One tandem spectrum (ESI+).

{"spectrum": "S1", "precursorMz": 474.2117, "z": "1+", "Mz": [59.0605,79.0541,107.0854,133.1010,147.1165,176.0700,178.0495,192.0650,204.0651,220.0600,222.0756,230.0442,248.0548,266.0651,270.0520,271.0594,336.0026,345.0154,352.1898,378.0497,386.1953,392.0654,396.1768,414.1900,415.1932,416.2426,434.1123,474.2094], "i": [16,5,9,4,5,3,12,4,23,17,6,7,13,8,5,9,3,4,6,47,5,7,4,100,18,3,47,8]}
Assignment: Precursor loses C2H4O2 to 414.1900. Small ions: 107.0854 C8H11+, 59.0605 C2H7N2+. No formula scored well. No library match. tR 5.1 min.

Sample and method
Sample origin: Alternaria
Instrument: Q Exactive
Sample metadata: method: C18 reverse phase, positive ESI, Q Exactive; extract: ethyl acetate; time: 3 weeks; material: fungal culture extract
Project: Chemical and Genetic Fungal Diversity
MassIVE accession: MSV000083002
